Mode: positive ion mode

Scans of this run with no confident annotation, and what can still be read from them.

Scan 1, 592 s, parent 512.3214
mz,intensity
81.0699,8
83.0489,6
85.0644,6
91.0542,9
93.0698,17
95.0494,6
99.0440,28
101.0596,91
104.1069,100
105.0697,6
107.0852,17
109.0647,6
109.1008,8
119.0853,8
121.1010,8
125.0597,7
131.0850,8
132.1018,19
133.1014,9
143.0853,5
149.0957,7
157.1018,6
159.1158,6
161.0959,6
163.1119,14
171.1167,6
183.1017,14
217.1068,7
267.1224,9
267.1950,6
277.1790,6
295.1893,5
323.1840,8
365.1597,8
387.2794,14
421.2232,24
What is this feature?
Small ions: 171.1167 C13H15+, 163.1119 C11H15O+, 149.0957 C10H13O+, 143.0853 C11H11+, 132.1018 C6H14NO2+, 131.0850 C10H11+, 125.0597 C7H9O2+, 121.1010 C9H13+, 119.0853 C9H11+, 109.1008 C8H13+, 109.0647 C7H9O+, 107.0852 C8H11+, 105.0697 C8H9+, 104.1069 C5H14NO+, 101.0596 C5H9O2+, 99.0440 C5H7O2+, 95.0494 C6H7O+, 93.0698 C7H9+, 91.0542 C7H7+, 85.0644 C5H9O+, 83.0489 C5H7O+, 81.0699 C6H9+.

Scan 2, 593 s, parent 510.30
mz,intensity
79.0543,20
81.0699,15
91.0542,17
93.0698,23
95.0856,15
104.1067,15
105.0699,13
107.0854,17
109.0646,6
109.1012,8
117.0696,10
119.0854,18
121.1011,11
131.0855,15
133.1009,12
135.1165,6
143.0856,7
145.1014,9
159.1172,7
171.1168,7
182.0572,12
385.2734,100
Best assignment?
Small ions: 171.1168 C13H15+, 143.0856 C11H11+, 135.1165 C10H15+, 131.0855 C10H11+, 121.1011 C9H13+, 119.0854 C9H11+, 117.0696 C9H9+, 109.1012 C8H13+, 109.0646 C7H9O+, 107.0854 C8H11+, 105.0699 C8H9+, 104.1067 C5H14NO+, 95.0856 C7H11+, 93.0698 C7H9+, 91.0542 C7H7+, 81.0699 C6H9+, 79.0543 C6H7+.

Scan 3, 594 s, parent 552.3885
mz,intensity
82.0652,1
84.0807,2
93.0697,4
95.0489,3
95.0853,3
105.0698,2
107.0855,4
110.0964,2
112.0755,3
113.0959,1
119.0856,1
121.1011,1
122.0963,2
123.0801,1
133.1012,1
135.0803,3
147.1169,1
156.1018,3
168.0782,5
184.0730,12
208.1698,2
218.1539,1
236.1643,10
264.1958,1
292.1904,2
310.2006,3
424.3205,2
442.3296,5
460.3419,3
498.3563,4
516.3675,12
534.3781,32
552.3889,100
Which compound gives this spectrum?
Small ions: 156.1018 C8H14NO2+, 135.0803 C9H11O+, 122.0963 C8H12N+, 112.0755 C6H10NO+, 110.0964 C7H12N+, 107.0855 C8H11+, 105.0698 C8H9+, 95.0853 C7H11+, 95.0489 C6H7O+, 93.0697 C7H9+, 84.0807 C5H10N+.
